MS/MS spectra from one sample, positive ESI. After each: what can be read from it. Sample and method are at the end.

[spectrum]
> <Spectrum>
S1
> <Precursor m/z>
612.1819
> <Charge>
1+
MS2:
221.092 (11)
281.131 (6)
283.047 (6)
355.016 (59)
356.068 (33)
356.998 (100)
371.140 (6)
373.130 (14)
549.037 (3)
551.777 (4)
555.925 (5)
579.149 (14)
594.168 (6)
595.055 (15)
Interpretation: Likely siloxane background ion. A better scan would help confirm this. Estimated probability 0.80. Elutes at 119 s.

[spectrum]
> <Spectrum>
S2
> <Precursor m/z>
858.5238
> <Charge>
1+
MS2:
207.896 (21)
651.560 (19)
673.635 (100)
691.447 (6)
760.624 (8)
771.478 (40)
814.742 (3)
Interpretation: Ion formula C46H78NNaO10P+; adduct and structure open. A better scan would help confirm this. Some main peaks are unassigned, so the spectrum may be mixed. Elutes at 121 s.

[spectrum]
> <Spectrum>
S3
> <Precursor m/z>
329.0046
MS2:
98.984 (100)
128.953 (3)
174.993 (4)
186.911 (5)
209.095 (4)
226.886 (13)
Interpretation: Likely inorganic or metal-containing ion. Estimated probability 0.80. Elutes at 122 s.

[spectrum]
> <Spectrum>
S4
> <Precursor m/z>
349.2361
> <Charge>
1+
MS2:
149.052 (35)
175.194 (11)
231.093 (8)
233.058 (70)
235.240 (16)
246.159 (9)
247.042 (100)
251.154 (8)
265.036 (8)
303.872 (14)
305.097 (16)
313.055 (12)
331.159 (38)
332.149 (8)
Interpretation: Tentative composition C21H33O4+. A better scan would help confirm this. Some main peaks are unassigned, so the spectrum may be mixed. Elutes at 128 s.

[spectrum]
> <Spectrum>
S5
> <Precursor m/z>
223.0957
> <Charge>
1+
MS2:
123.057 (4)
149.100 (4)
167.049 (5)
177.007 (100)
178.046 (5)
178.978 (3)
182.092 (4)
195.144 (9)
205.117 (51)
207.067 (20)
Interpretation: Tentative composition C12H15O4+. This ion alone may not settle the call. Some main peaks are unassigned, so the spectrum may be mixed. Elutes at 129 s.

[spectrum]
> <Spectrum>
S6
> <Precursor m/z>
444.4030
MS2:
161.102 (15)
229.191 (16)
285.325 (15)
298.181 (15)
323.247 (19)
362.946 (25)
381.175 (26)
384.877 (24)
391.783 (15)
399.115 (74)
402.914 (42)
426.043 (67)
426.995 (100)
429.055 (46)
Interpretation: Tentative composition C26H54NO4+. Some main peaks are unassigned, so the spectrum may be mixed. Elutes at 133 s.

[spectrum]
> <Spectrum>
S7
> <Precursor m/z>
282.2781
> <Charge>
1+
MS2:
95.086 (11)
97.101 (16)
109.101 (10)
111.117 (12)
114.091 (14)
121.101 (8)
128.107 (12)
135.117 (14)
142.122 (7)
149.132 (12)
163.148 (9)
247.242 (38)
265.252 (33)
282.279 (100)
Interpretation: A weak lead: FA 18:1 amide, C18H35NO, [M+H]+. Estimated probability 0.50. Elutes at 136 s.
Peaks:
95.086 C7H11+
97.101 C7H13+
109.101 C8H13+
111.117 C8H15+
114.091 C6H12NO+
121.101 C9H13+
128.107 C7H14NO+
135.117 C10H15+
142.122 C8H16NO+
149.132 C11H17+
247.242 C18H31+ (H2O + NH3 lost)
265.252 C18H33O+ (NH3 lost)
282.279 C18H36NO+ (precursor)

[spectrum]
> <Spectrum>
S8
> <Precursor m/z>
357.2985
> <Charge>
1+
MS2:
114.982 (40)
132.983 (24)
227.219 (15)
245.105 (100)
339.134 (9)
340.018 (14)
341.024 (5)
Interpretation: Tentative composition C21H41O4+. A better scan would help confirm this. Some main peaks are unassigned, so the spectrum may be mixed. Elutes at 138 s.

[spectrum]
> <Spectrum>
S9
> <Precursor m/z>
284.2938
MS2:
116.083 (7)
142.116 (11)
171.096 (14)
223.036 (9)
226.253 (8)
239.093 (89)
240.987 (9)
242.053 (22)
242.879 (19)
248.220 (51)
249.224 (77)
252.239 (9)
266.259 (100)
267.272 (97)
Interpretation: Ion formula C18H38NO+; adduct and structure open. Some main peaks are unassigned, so the spectrum may be mixed. Elutes at 140 s.

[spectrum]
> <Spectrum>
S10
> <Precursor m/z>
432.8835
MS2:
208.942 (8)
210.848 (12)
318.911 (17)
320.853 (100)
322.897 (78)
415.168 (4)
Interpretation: Likely inorganic or metal-containing ion. A better scan would help confirm this. Estimated probability 0.78. Elutes at 142 s.

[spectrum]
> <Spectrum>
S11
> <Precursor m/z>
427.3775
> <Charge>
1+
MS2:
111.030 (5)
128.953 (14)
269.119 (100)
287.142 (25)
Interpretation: Ion formula C26H51O4+; adduct and structure open. A better scan would help confirm this. Some main peaks are unassigned, so the spectrum may be mixed. Elutes at 145 s.

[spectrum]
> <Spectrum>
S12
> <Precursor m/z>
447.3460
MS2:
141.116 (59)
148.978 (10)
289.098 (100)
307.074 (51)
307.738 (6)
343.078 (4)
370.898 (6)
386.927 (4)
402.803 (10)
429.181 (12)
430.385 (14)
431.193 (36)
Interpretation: Tentative composition C28H47O4+. A better scan would help confirm this. Some main peaks are unassigned, so the spectrum may be mixed. Elutes at 146 s.

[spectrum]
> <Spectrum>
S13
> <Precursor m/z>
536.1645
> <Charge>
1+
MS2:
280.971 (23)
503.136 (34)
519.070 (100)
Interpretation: Likely siloxane background ion. A better scan would help confirm this. Estimated probability 0.93. Elutes at 156 s.

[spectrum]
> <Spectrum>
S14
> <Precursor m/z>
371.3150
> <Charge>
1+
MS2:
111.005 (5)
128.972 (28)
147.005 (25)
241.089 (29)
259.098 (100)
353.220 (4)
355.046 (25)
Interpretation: Ion formula C22H43O4+; adduct and structure open. A better scan would help confirm this. Some main peaks are unassigned, so the spectrum may be mixed. Elutes at 157 s.

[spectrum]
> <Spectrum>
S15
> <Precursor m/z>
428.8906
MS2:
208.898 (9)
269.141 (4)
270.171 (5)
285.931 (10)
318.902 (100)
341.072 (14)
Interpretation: Ion formula C9H16Cl6O4P+; adduct and structure open. A better scan would help confirm this. Elutes at 161 s.

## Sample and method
Species: Mus musculus
MS platform: LTQ Orbitrap Velos
Run details: strain: C57BL/6J; treatment: West Nile virus E218A mutant; material: brain cortex; extract: MPLEx chloroform/methanol, lipid phase; method: LC-MS/MS lipidomics, positive mode, C18 150 mm; time: 6 days
Title: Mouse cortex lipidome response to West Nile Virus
